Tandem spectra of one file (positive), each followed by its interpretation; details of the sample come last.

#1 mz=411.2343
- +++ (over 25%): 411.236 [precursor]
- ++ (5 to 25%): 57.070 [C4H9+]	201.148 [C11H21O3+]	211.094 [C9H16NaO4+]
- + (up to 5%): 67.055 [C5H7+]	69.070 [C5H9+]	81.070 [C6H9+]	83.086 [C6H11+]	85.029 [C4H5O2+]	93.070 [C7H9+]	95.086 [C7H11+]	97.101 [C7H13+]	99.044 [C5H7O2+]	107.085 [C8H11+]	109.101 [C8H13+]	119.085 [C9H11+]	121.101 [C9H13+]	125.096 [C8H13O+]	127.112 [C8H15O+]	133.065 [C9H9O+]	133.101 [C10H13+]	135.117 [C10H15+]	145.101 [C11H13+]	145.122 [C8H17O2+]	147.117 [C11H15+]	151.075 [C9H11O2+]	189.112 [C9H17O4+]	267.121 [C12H20NaO5+ (C8H16O2 lost)]
-> Best ion formula, uncertain: C20H36NaO7+. Retention 4.9 min.

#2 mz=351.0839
- +++ (over 25%): 149.060 [C9H9O2+]
- ++ (5 to 25%): 93.070 [C7H9+]	95.086 [C7H11+]	105.034 [C7H5O+]	351.084 [precursor]
- + (up to 5%): 79.054	81.070 [C6H9+]	107.086 [C8H11+]	109.101	119.086	121.101	133.101	147.117	259.206
-> Best ion formula, uncertain: C18H16NaO6+. Retention 4.9 min.

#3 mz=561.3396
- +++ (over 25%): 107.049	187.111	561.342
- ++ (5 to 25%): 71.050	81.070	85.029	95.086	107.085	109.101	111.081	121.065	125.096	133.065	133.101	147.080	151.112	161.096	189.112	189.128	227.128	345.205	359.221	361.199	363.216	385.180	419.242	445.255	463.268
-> Fragments with one fitting formula: 151.112 C10H15O+, 147.080 C10H11O+, 133.101 C10H13+, 125.096 C8H13O+, 121.065 C8H9O+, 111.081 C7H11O+, 109.101 C8H13+, 107.085 C8H11+, 107.049 C7H7O+, 95.086 C7H11+, 85.029 C4H5O2+, 81.070 C6H9+, 71.050 C4H7O+. Ranked ion formulas (unconfirmed): C30H50NaO8+, score 0.31; C25H54O11P+, score 0.18. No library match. Retention 5.0 min.

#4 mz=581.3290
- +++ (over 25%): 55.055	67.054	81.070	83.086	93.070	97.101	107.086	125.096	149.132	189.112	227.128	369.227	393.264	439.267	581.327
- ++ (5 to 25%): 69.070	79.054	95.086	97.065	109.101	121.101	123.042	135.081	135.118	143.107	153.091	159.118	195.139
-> Fragments with one fitting formula: 153.091 C9H13O2+, 149.132 C11H17+, 143.107 C8H15O2+, 135.081 C9H11O+, 125.096 C8H13O+, 121.101 C9H13+, 109.101 C8H13+, 107.086 C8H11+, 97.101 C7H13+, 97.065 C6H9O+, 95.086 C7H11+, 93.070 C7H9+, 83.086 C6H11+, 81.070 C6H9+, 79.054 C6H7+, 69.070 C5H9+, 67.054 C5H7+. Ranked ion formulas (unconfirmed): C26H49N2O12+, score 0.13; C29H50NaO10+, score 0.10. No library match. Retention 5.0 min.

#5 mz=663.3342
- +++ (over 25%): 227.128 [C12H19O4+]	249.110 [C12H18NaO4+]	663.333 [precursor]
- ++ (5 to 25%): 97.101 [C7H13+]	107.085 [C8H11+]	125.096 [C8H13O+]	135.117 [C10H15+]	163.112 [C11H15O+]	189.112 [C9H17O4+]	211.094 [C9H16NaO4+]	437.214 [C21H34NaO8+]	475.231 [C24H36NaO8+ (C9H16O4 lost)]
- + (up to 5%): 55.055	67.055	69.070	81.070	83.086	95.086	111.080	119.086	145.101	147.117
-> Best ion formula, uncertain: C33H52NaO12+. This ion alone may not settle the call. Retention 5.0 min.

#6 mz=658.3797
- +++ (over 25%): 125.096 [C8H13O+]	189.112 [C9H17O4+]	227.128 [C12H19O4+]	397.222 [C21H33O7+]
- ++ (5 to 25%): 55.055 [C4H7+]	67.055 [C5H7+]	72.081	79.054 [C6H7+]	81.070 [C6H9+]	83.086 [C6H11+]	93.070 [C7H9+]	95.086 [C7H11+]	97.101 [C7H13+]	107.086 [C8H11+]	109.102 [C8H13+]	135.117 [C10H15+]	140.827	145.102 [C11H13+]	153.091 [C9H13O2+]	163.112 [C11H15O+]	171.103	181.124	270.296	359.251	415.232 [C21H35O8+]	435.239 [C24H35O7+]	453.248 [C24H37O8+]	623.344 [C33H51O11+ (H2O + NH3 lost)]
-> Ion C33H56NO12+, likely [M+NH4]+ of C33H52O12; structure open. This scan alone may not settle the call. Retention 5.0 min.

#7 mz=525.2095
- +++ (over 25%): 157.084 [C6H14NaO3+]	261.110 [C13H18NaO4+]	525.210 [precursor]
- ++ (5 to 25%): 81.070 [C6H9+]	109.101 [C8H13+]	125.096 [C8H13O+]	305.100 [C14H18NaO6+]	403.174 [C20H28NaO7+ (C7H6O2 lost)]	409.128
- + (up to 5%): 55.055 [C4H7+]	83.049 [C5H7O+]	83.086 [C6H11+]	89.060 [C4H9O2+]	93.070 [C7H9+]	95.085 [C7H11+]	97.101 [C7H13+]	105.070 [C8H9+]	107.086 [C8H11+]	127.112 [C8H15O+]	133.102 [C10H13+]	135.117 [C10H15+]	139.074 [C6H12NaO2+]	151.112 [C10H15O+]	153.091 [C9H13O2+]	163.111 [C11H15O+]	165.091 [C10H13O2+]	189.015 [C8H6NaO4+]	313.168
-> Ion C27H34NaO9+, likely [M+Na]+ of C27H34O9; structure open. Retention 5.0 min.

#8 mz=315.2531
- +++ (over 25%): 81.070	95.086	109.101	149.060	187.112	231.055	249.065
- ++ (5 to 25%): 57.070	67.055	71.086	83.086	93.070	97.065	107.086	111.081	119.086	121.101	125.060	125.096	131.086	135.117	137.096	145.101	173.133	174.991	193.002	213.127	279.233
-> Best ion formula, uncertain: C18H35O4+. This scan alone may not settle the call. Retention 5.1 min.

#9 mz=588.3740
- +++ (over 25%): 59.050 [C3H7O+]	107.086 [C8H11+]	125.096 [C8H13O+]
- ++ (5 to 25%): 55.055 [C4H7+]	67.055 [C5H7+]	71.049 [C4H7O+]	79.054 [C6H7+]	81.070 [C6H9+]	83.050 [C5H7O+]	83.086 [C6H11+]	85.029 [C4H5O2+]	85.065 [C5H9O+]	93.070 [C7H9+]	95.049 [C6H7O+]	95.086 [C7H11+]	97.065 [C6H9O+]	97.101 [C7H13+]	99.044 [C5H7O2+]	101.060 [C5H9O2+]	105.070 [C8H9+]	109.065 [C7H9O+]	111.080 [C7H11O+]	135.080 [C9H11O+]	143.107 [C8H15O2+]	155.070 [C8H11O3+]	189.113 [C9H17O4+]	227.128 [C12H19O4+]	588.377 [precursor]
-> Ion C30H54NO10+, likely [M+NH4]+ of C30H50O10; structure open. Retention 5.1 min.

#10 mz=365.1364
- +++ (over 25%): 365.136 [precursor]
- ++ (5 to 25%): 105.034 [C7H5O+]	163.076 [C10H11O2+]
- + (up to 5%): 57.070 [C4H9+]	69.070 [C5H9+]	71.086 [C5H11+]	81.070 [C6H9+]	93.070 [C7H9+]	95.086 [C7H11+]	99.081 [C6H11O+]	107.086 [C8H11+]	109.101 [C8H13+]	119.086 [C9H11+]	121.101 [C9H13+]	123.005 [C4H4NaO3+]	123.042 [C5H8NaO2+]	125.096 [C8H13O+]	127.112 [C8H15O+]	133.101 [C10H13+]	137.096 [C9H13O+]	157.101 [C12H13+]	159.117 [C12H15+]	165.092 [C10H13O2+]	231.138 [C15H19O2+ (C5H3NaO3 lost)]	319.227	329.249	347.221	347.257
-> Best ion formula, uncertain: C20H22NaO5+. This ion alone may not settle the call. Retention 5.1 min.

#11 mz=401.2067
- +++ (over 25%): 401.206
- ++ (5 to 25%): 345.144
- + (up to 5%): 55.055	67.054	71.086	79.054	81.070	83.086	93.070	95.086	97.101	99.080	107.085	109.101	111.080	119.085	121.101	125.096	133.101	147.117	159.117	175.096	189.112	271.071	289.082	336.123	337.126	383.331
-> Mass differences fit C4H8 to 345.144. Fragments with one fitting formula: 125.096 C8H13O+, 121.101 C9H13+, 111.080 C7H11O+, 109.101 C8H13+, 107.085 C8H11+, 97.101 C7H13+, 95.086 C7H11+, 83.086 C6H11+, 81.070 C6H9+, 67.054 C5H7+. Ranked ion formulas (unconfirmed): C22H29N2O5+, score 0.44. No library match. Retention 5.1 min.

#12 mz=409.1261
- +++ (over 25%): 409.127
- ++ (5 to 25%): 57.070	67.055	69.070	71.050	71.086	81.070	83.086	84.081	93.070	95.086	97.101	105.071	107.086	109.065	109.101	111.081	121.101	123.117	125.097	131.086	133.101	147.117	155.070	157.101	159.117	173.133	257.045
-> Fragments with one fitting formula: 173.133 C13H17+, 159.117 C12H15+, 157.101 C12H13+, 155.070 C8H11O3+, 147.117 C11H15+, 133.101 C10H13+, 131.086 C10H11+, 125.097 C8H13O+, 123.117 C9H15+, 121.101 C9H13+, 111.081 C7H11O+, 109.101 C8H13+, 109.065 C7H9O+, 107.086 C8H11+, 97.101 C7H13+, 95.086 C7H11+, 93.070 C7H9+, 84.081 C5H10N+, 83.086 C6H11+, 81.070 C6H9+, 71.086 C5H11+, 71.050 C4H7O+, 69.070 C5H9+, 67.055 C5H7+, 57.070 C4H9+. Often a marker: 84.081 (lysine or pipecolate immonium); isomers are possible. No formula scored well. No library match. Retention 5.1 min.

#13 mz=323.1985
- +++ (over 25%): 137.000 [C3H6O4P+ (C12H26O lost)]
- ++ (5 to 25%): 155.010 [C3H8O5P+ (C12H24 lost)]	211.073 [C7H16O5P+ (C8H16 lost)]	267.136 [C11H24O5P+ (C4H8 lost)]
- + (up to 5%): 109.005	193.062 [C7H14O4P+ (C8H18O lost)]
-> Likely butyl 3-dibutoxyphosphorylpropanoate, CCCCOC(=O)CCP(=O)(OCCCC)OCCCC (C15H31O5P, [M+H]+). Retention 5.2 min.
Candidates for C15H31O5P [M+H]+, with the chance of each: butyl 3-dibutoxyphosphorylpropanoate, CCCCOC(=O)CCP(=O)(OCCCC)OCCCC, p=73% | not listed, p=27%

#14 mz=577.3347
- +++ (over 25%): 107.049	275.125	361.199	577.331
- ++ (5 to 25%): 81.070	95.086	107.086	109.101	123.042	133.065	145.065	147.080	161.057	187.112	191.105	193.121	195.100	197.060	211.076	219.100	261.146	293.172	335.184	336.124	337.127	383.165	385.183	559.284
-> Fragments with one fitting formula: 109.101 C8H13+, 107.086 C8H11+, 107.049 C7H7O+, 95.086 C7H11+, 81.070 C6H9+. No formula scored well. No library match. Retention 5.2 min.

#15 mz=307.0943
- +++ (over 25%): 105.034 [C7H5O+]	163.075 [C10H11O2+ (C7H5NaO2 lost)]	307.094 [precursor]
- ++ (5 to 25%): 67.055 [C5H7+]	71.086 [C5H11+]	79.054 [C6H7+]	81.070 [C6H9+]	93.070 [C7H9+]	95.086 [C7H11+]	99.080 [C6H11O+]	105.070 [C8H9+]	107.086 [C8H11+]	109.101	121.101 [C9H13+ (C8H3NaO4 lost)]	123.081 [C8H11O+ (C9H5NaO3 lost)]	123.117	165.091 [C10H13O2+ (C7H3NaO2 lost)]	191.106	289.178	289.251
- + (up to 5%): 57.070 [C4H9+]	69.070 [C5H9+]	83.086 [C6H11+]	97.101	135.117	145.101	149.060 [C9H9O2+ (C8H7NaO2 lost)]	151.076
-> Ion C17H16NaO4+, likely [M+Na]+ of C17H16O4; structure open. Retention 5.2 min.
Candidates for C17H16O4 [M+Na]+, with the chance of each: CC(COC(=O)c1ccccc1)OC(=O)c1ccccc1, p=47% | 3-benzoyloxypropyl benzoate, O=C(OCCCOC(=O)c1ccccc1)c1ccccc1, p=14% | not listed, p=39%

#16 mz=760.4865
- +++ (over 25%): 97.101 [C7H13+]	125.096 [C8H13O+]	189.112 [C9H17O4+]	227.128 [C12H19O4+]	293.211 [C18H29O3+]	397.222 [C21H33O7+]	415.231 [C31H29N+•]
- ++ (5 to 25%): 55.055 [C4H7+]	67.055 [C5H7+]	81.034 [C5H5O+]	81.070 [C6H9+]	83.086 [C6H11+]	93.070 [C7H9+]	95.086 [C7H11+]	107.085 [C8H11+]	109.101 [C8H13+]	111.080 [C7H11O+]	119.085 [C9H11+]	135.081 [C9H11O+]	153.091 [C9H13O2+]	171.101 [C9H15O3+]	193.123 [C12H17O2+]	245.138 [C12H21O5+]	275.202	331.226	399.239 [C24H33NO4+•]	419.241	437.253 [C24H37O7+]
-> Best ion formula, uncertain: C39H70NO13+. Retention 5.2 min.

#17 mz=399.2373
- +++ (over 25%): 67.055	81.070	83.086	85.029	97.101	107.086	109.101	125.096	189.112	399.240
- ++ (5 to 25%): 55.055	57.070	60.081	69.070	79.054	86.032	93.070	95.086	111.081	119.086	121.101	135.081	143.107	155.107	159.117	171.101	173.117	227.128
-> Fragments with one fitting formula: 173.117 C9H17O3+, 171.101 C9H15O3+, 159.117 C12H15+, 155.107 C9H15O2+, 143.107 C8H15O2+, 135.081 C9H11O+, 125.096 C8H13O+, 121.101 C9H13+, 119.086 C9H11+, 111.081 C7H11O+, 109.101 C8H13+, 107.086 C8H11+, 97.101 C7H13+, 95.086 C7H11+, 93.070 C7H9+, 85.029 C4H5O2+, 83.086 C6H11+, 81.070 C6H9+, 79.054 C6H7+, 69.070 C5H9+, 67.055 C5H7+, 60.081 C3H10N+, 57.070 C4H9+, 55.055 C4H7+. Often a marker: 85.029 (the acylcarnitine marker); isomers are possible. No formula scored well. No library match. Retention 5.2 min.

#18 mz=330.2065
- +++ (over 25%): 72.081 [C4H10N+]	74.060 [C3H8NO+]	135.044 [C8H7O2+ (C12H21NO lost)]	330.207 [precursor]
- ++ (5 to 25%): 70.066 [C4H8N+]	84.081 [C5H10N+]	98.060 [C5H8NO+]	208.170 [C13H22NO+ (C7H6O2 lost)]	229.122 [C15H17O2+ (C5H11NO lost)]
- + (up to 5%): 55.055 [C4H7+]	67.055	69.070	79.054	95.086 [C7H11+]
-> Tentatively Piperamide-C9:1, O=C(CCCCCCC=Cc1ccc2c(c1)OCO2)N1CCCC1 (C20H27NO3, [M+H]+). Retention 5.2 min.
Candidates for C20H27NO3 [M+H]+, with the chance of each: Piperamide-C9:1, O=C(CCCCCCC=Cc1ccc2c(c1)OCO2)N1CCCC1, p=64% | not listed, p=36%

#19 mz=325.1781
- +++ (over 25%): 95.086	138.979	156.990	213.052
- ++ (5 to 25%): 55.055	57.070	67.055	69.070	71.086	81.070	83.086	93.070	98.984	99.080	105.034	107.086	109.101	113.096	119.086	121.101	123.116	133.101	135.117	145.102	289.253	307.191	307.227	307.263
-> Reads as metal adduct ion. Retention 5.3 min.

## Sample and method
Species: Homo sapiens
Mass spectrometer: Q Exactive
Study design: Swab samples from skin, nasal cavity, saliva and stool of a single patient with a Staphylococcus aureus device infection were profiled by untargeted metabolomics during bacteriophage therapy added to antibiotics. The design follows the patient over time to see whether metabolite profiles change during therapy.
Material: feces swab
Treatment: bacteriophage therapy with antibiotics
Time: day 9
Clinical group: Staphylococcus aureus device infection
Extract: ethanol-water (9:1)
Method: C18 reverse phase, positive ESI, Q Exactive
Study: Bacteriophage
